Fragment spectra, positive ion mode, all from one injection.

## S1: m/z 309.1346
strong (>30%): 189.055 [C11H9O3+] 189.091 [C12H13O2+] 203.107 [C13H15O2+] 217.050 217.086 [C13H13O3+ (loss of C3H8O3)] 231.066 [C13H11O4+ (loss of C3H10O2)] 231.102 [C14H15O3+ (loss of C2H6O3)] 245.008 249.075 249.112 [C14H17O4+ (loss of C2H4O2)] 277.109 [C15H17O5+ (loss of CH4O)] 291.123 [C16H19O5+ (loss of H2O)] 309.133 [C16H21O6+ (precursor)]
medium (5-30%): 161.096 [C11H13O+] 175.076 [C11H11O2+] 203.070 [C12H11O3+] 235.024 291.160
What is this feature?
C16H21O6+; most likely C16H20O6 as [M+H]+. No structure assigned. RT 231 s.

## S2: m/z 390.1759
strong (>30%): 203.070 [C12H11O3+] 217.086 221.081 231.065 235.097 245.081 [C14H13O4+] 249.075 263.092 [C14H15O5+] 277.108 [C15H17O5+] 281.103 [C14H17O6+] 291.087 [C15H15O6+ (loss of C2H13NO3)] 295.118 [C15H19O6+ (loss of C2H9NO3)] 305.103 [C16H17O6+ (loss of CH11NO3)] 309.098 [C15H17O7+ (loss of C2H11NO2)] 323.076 323.113 [C16H19O7+ (loss of CH9NO2)] 341.124 [C16H21O8+ (loss of CH7NO)] 355.140 [C17H23O8+ (loss of H2O + NH3)]
What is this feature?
C17H28NO9+; most likely C17H24O9 as [M+NH4]+. No structure assigned. A better scan would help confirm this. RT 232 s.

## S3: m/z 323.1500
strong (>30%): 189.091 [C12H13O2+] 203.070 [C12H11O3+] 203.106 [C13H15O2+] 217.086 [C13H13O3+] 217.122 [C14H17O2+] 231.065 231.102 [C14H15O3+ (loss of C3H8O3)] 245.081 [C14H13O4+ (loss of C3H10O2)] 245.117 [C15H17O3+ (loss of C2H6O3)] 249.113 [C14H17O4+ (loss of C3H6O2)] 259.133 [C16H19O3+ (loss of CH2O2 + H2O)] 263.056 263.092 [C14H15O5+ (loss of C3H8O)] 263.129 [C15H19O4+ (loss of C2H4O2)] 291.088 291.125 [C16H19O5+ (loss of CH4O)] 305.139 [C17H21O5+ (loss of H2O)] 323.149 [C17H23O6+ (precursor)]
Identity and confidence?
C17H23O6+; most likely C17H22O6 as [M+H]+. No structure assigned. RT 233 s.

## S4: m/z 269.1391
strong (>30%): 107.086 [C8H11+] 121.065 [C8H9O+] 145.101 [C11H13+] 149.060 [C9H9O2+] 149.096 [C10H13O+] 163.076 [C10H11O2+] 163.112 [C11H15O+] 177.055 177.091 [C11H13O2+ (loss of C3H8O3)] 191.070 [C11H11O3+ (loss of C3H10O2)] 191.107 [C12H15O2+ (loss of C2H6O3)] 209.081 [C11H13O4+ (loss of C3H8O)] 209.117 219.102 [C13H15O3+ (loss of CH6O2)] 223.132 [C13H19O3+ (loss of CH2O2)] 237.076 237.113 [C13H17O4+ (loss of CH4O)] 251.128 [C14H19O4+ (loss of H2O)]
What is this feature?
C14H21O5+; most likely C14H20O5 as [M+H]+. No structure assigned. RT 234 s.

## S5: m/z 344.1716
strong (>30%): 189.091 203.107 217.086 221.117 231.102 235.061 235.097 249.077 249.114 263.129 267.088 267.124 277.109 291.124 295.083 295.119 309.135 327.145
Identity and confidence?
Reads as calcium adduct ion (CaC13H31NO5Na+). RT 234 s.

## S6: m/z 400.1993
strong (>30%): 245.081 245.117 273.112 [C16H17O4+] 283.169 287.128 [C17H19O4+] 301.180 305.102 [C16H17O6+ (loss of C3H13NO2)] 305.139 [C17H21O5+ (loss of C2H9NO3)] 319.155 [C18H23O5+ (loss of CH7NO3)] 319.191 329.175 333.097 333.134 [C18H21O6+ (loss of CH9NO2)] 347.149 [C19H23O6+ (loss of 2 H2O + NH3)] 347.186 351.108 365.159 [C19H25O7+ (loss of H2O + NH3)] 365.197
What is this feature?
C19H30NO8+; most likely C19H26O8 as [M+NH4]+. No structure assigned. RT 235 s.

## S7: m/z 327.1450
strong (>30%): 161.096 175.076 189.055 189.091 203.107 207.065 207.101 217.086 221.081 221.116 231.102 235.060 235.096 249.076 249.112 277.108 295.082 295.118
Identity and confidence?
Reads as calcium adduct ion (CaC13H28O5Na+). RT 235 s.

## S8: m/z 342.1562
strong (>30%): 219.102 [C13H15O3+] 229.122 [C15H17O2+] 233.081 [C13H13O4+] 247.097 [C14H15O4+ (loss of C2H9NO3)] 247.134 [C15H19O3+ (loss of CH5NO4)] 261.149 265.108 [C14H17O5+ (loss of C2H7NO2)] 275.092 [C15H15O5+ (loss of CH9NO2)] 275.128 279.124 [C15H19O5+ (loss of CH5NO2)] 279.159 289.144 293.103 [C15H17O6+ (loss of CH7NO)] 307.118 [C16H19O6+ (loss of H2O + NH3)] 307.155 310.130 [C15H20NO6+ (loss of CH4O)] 325.129 [C16H21O7+ (loss of NH3)] 325.165
Annotation?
Composition C16H24NO7+; not identified further. RT 235 s.

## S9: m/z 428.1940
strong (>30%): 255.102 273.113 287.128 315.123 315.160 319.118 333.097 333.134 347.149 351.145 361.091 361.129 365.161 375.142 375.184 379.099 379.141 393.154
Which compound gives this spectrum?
Reads as metal adduct ion. RT 236 s.

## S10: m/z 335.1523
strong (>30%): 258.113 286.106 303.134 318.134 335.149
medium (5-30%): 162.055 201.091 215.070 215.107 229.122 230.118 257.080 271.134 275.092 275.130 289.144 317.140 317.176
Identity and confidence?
No confident match or formula. RT 236 s.

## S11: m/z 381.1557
strong (>30%): 119.086 [C9H11+] 173.096 [C12H13O+] 201.092 [C13H13O2+] 215.107 [C14H15O2+] 229.086 [C14H13O3+] 243.066 243.102 [C15H15O3+] 243.138 [C16H19O2+] 271.098 [C16H15O4+] 275.092 [C15H15O5+] 289.071 289.108 [C16H17O5+ (loss of C3H8O3)] 303.124 [C17H19O5+ (loss of C2H6O3)] 331.119 [C18H19O6+ (loss of CH6O2)] 345.171 349.133 363.184 381.154 [C19H25O8+ (precursor)]
Identity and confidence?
Best ion formula, uncertain: C19H25O8+. RT 237 s.

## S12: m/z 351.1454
strong (>30%): 213.091 [C14H13O2+] 227.107 [C15H15O2+] 231.065 [C13H11O4+] 231.101 [C14H15O3+] 245.091 255.102 [C16H15O3+ (loss of C2H8O4)] 259.059 259.099 [C15H15O4+ (loss of C3H8O3)] 259.132 273.113 [C16H17O4+ (loss of C2H6O3)] 273.149 [C17H21O3+ (loss of CH2O4)] 291.125 [C16H19O5+ (loss of C2H4O2)] 315.160 319.081 319.124 333.134 [C18H21O6+ (loss of H2O)] 333.170 351.145 [C18H23O7+ (precursor)]
What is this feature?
Best ion formula, uncertain: C18H23O7+. RT 237 s.

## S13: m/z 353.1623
strong (>30%): 91.055 [C7H7+] 173.096 [C12H13O+] 187.112 [C13H15O+] 201.091 [C13H13O2+] 215.071 215.107 [C14H15O2+] 229.122 [C15H17O2+] 233.081 [C13H13O4+] 243.102 [C15H15O3+] 257.117 [C16H17O3+ (loss of C2H8O4)] 261.075 261.112 [C15H17O4+ (loss of C3H8O3)] 275.093 [C15H15O5+ (loss of C3H10O2)] 275.129 [C16H19O4+ (loss of C2H6O3)] 303.124 [C17H19O5+ (loss of CH6O2)] 321.098 335.149 [C18H23O6+ (loss of H2O)] 353.159 [C18H25O7+ (precursor)]
Which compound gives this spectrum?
C18H25O7+; most likely C18H24O7 as [M+H]+. No structure assigned. RT 240 s.

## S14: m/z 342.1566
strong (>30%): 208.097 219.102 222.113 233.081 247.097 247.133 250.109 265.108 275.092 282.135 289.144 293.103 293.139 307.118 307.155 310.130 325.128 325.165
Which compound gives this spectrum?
Reads as metal adduct ion. RT 241 s.

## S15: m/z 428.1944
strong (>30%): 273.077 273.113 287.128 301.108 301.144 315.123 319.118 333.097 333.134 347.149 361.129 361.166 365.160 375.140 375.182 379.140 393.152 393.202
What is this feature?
Reads as metal adduct ion. RT 242 s.

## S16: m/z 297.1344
strong (>30%): 159.081 [C11H11O+] 163.076 [C10H11O2+] 173.096 [C12H13O+] 177.055 [C10H9O3+] 177.091 [C11H13O2+] 191.070 [C11H11O3+] 191.107 [C12H15O2+] 205.050 205.086 [C12H13O3+ (loss of C3H8O3)] 219.066 [C12H11O4+ (loss of C3H10O2)] 219.102 [C13H15O3+ (loss of C2H6O3)] 219.137 237.074 237.111 238.217 247.098 [C14H15O4+ (loss of CH6O2)] 265.109 [C14H17O5+ (loss of CH4O)] 297.135 [C15H21O6+ (precursor)]
Annotation?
C15H21O6+; most likely C15H20O6 as [M+H]+. No structure assigned. RT 242 s.

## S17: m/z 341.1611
strong (>30%): 161.060 [C10H9O2+] 175.076 [C11H11O2+] 189.055 189.091 [C12H13O2+] 203.071 203.107 [C13H15O2+] 217.050 217.086 221.081 [C12H13O4+] 231.066 231.102 [C14H15O3+] 249.076 249.113 [C14H17O4+ (loss of C3H8O3)] 263.092 [C14H15O5+ (loss of C3H10O2)] 263.129 [C15H19O4+ (loss of C2H6O3)] 277.071 291.123 [C16H19O5+ (loss of CH6O2)] 309.097
Identity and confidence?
C17H25O7+; most likely C17H24O7 as [M+H]+. No structure assigned. RT 243 s.

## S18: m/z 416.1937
strong (>30%): 197.045 [C9H9O5+] 233.081 247.097 261.113 271.097 [C16H15O4+] 275.092 289.071 289.108 [C16H17O5+] 303.123 [C17H19O5+] 307.082 307.118 [C16H19O6+] 321.097 [C16H17O7+ (loss of C3H13NO2)] 321.134 [C17H21O6+ (loss of C2H9NO3)] 335.113 [C17H19O7+ (loss of C2H11NO2)] 349.129 [C18H21O7+ (loss of CH9NO2)] 363.142 367.139 [C18H23O8+ (loss of CH7NO)] 381.153
Annotation?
C19H30NO9+; most likely C19H26O9 as [M+NH4]+. No structure assigned. RT 245 s.

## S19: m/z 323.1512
strong (>30%): 157.101 [C12H13+] 189.091 [C12H13O2+] 203.071 [C12H11O3+] 203.107 [C13H15O2+] 217.122 [C14H17O2+] 231.065 231.102 [C14H15O3+ (loss of C3H8O3)] 245.081 [C14H13O4+ (loss of C3H10O2)] 245.117 [C15H17O3+ (loss of C2H6O3)] 249.034 263.051 263.092 [C14H15O5+ (loss of C3H8O)] 263.129 [C15H19O4+ (loss of C2H4O2)] 273.112 [C16H17O4+ (loss of CH6O2)] 291.087 291.124 [C16H19O5+ (loss of CH4O)] 305.139 [C17H21O5+ (loss of H2O)] 323.149 [C17H23O6+ (precursor)]
Which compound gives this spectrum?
C17H23O6+; most likely C17H22O6 as [M+H]+. No structure assigned. RT 246 s.

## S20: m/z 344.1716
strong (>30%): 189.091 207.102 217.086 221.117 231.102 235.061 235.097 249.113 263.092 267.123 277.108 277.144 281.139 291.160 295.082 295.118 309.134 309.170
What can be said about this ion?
Reads as calcium adduct ion (CaC13H31NO5Na+). RT 247 s.

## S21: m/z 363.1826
strong (>30%): 173.096 [C12H13O+] 215.107 [C14H15O2+] 239.143 [C17H19O+] 243.138 [C16H19O2+] 257.118 [C16H17O3+] 257.153 [C17H21O2+] 267.140 [C18H19O2+ (loss of C2H8O4)] 271.097 285.078 285.114 [C17H17O4+ (loss of C3H10O2)] 285.150 [C18H21O3+ (loss of C2H6O3)] 299.166 [C19H23O3+ (loss of CH2O2 + H2O)] 303.125 [C17H19O5+ (loss of C3H8O)] 317.177 [C19H25O4+ (loss of CH2O2)] 327.160 [C20H23O4+ (loss of 2 H2O)] 331.122 345.172 [C20H25O5+ (loss of H2O)] 363.182 [C20H27O6+ (precursor)]
Identity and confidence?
Best ion formula, uncertain: C20H27O6+. A better scan would help confirm this. RT 248 s.

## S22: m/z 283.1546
strong (>30%): 135.081 [C9H11O+] 163.039 163.076 [C10H11O2+] 177.091 [C11H13O2+] 191.034 191.071 191.107 [C12H15O2+ (loss of C3H8O3)] 205.086 [C12H13O3+ (loss of C3H10O2)] 205.123 [C13H17O2+ (loss of C2H6O3)] 209.045 223.061 223.096 [C12H15O4+ (loss of C3H8O)] 223.132 233.118 [C14H17O3+ (loss of CH6O2)] 251.092 251.128 [C14H19O4+ (loss of CH4O)]
medium (5-30%): 119.086 [C9H11+] 149.096 [C10H13O+]
What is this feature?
Composition C15H23O5+; not identified further. RT 249 s.
Chance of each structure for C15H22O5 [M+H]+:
artemisinin, CC1CCC2C(C)C(=O)OC3OC4(C)CCC1C32OO4, p=25%
none of these, p=75%

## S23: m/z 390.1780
strong (>30%): 99.045 [C5H7O2+] 167.070 [C9H11O3+] 175.075 [C11H11O2+] 203.070 [C12H11O3+] 221.081 231.066 235.096 245.082 [C14H13O4+] 249.076 263.092 [C14H15O5+] 281.103 [C14H17O6+] 291.087 [C15H15O6+ (loss of C2H13NO3)] 295.118 [C15H19O6+ (loss of C2H9NO3)] 309.097 [C15H17O7+ (loss of C2H11NO2)] 313.129 [C15H21O7+ (loss of C2H7NO2)] 323.113 [C16H19O7+ (loss of CH9NO2)] 323.149 341.124 [C16H21O8+ (loss of CH7NO)]
What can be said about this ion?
C17H28NO9+; most likely C17H24O9 as [M+NH4]+. No structure assigned. A better scan would help confirm this. RT 251 s.

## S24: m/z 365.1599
strong (>30%): 199.112 [C14H15O+] 213.092 [C14H13O2+] 227.107 [C15H15O2+] 245.080 [C14H13O4+] 245.116 259.135 [C16H19O3+] 269.119 [C17H17O3+ (loss of C2H8O4)] 273.078 273.114 [C16H17O4+ (loss of C3H8O3)] 287.129 [C17H19O4+ (loss of C2H6O3)] 287.165 [C18H23O3+ (loss of CH2O4)] 305.104 [C16H17O6+ (loss of C3H8O)] 305.140 [C17H21O5+ (loss of C2H4O2)] 329.177 333.136 [C18H21O6+ (loss of CH4O)] 347.150 [C19H23O6+ (loss of H2O)] 347.187 365.160 [C19H25O7+ (precursor)]
Which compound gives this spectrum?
C19H25O7+; most likely C19H24O7 as [M+H]+. No structure assigned. RT 251 s.

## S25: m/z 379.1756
strong (>30%): 95.086 [C7H11+] 109.065 [C7H9O+] 119.086 [C9H11+] 121.065 [C8H9O+] 199.112 [C14H15O+] 213.092 [C14H13O2+] 213.128 [C15H17O+] 241.086 241.123 [C16H17O2+] 246.135 255.137 [C17H19O2+] 259.135 [C16H19O3+] 287.129 [C17H19O4+ (loss of C3H8O3)] 301.145 [C18H21O4+ (loss of C2H6O3)] 329.140 [C19H21O5+ (loss of CH6O2)] 347.152 [C19H23O6+ (loss of CH4O)] 361.166 [C20H25O6+ (loss of H2O)] 379.176 [C20H27O7+ (precursor)]
What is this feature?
C20H27O7+; most likely C20H26O7 as [M+H]+. No structure assigned. RT 252 s.
Chance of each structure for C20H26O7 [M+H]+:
COC(=O)CC1OC(=O)C=C2C3(C)CCCC(C)(C(C)=O)C3C(O)C3OC213, p=14%
COC1C2OC(=O)C(C2C(C)C)C2C3OC3C3(CC(C(C)=O)C(=O)O3)C12C (in silico), p=9%
none of these, p=77%

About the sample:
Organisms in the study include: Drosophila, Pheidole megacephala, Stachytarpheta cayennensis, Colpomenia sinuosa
Instrument: Q Exactive
Sample metadata: extract: methanol (100%); material: seawater dissolved organic matter; latitude and longitude as deposited: 21.64 N, 158.06 W; method: C18 reverse phase, positive mode, Q Exactive
Title: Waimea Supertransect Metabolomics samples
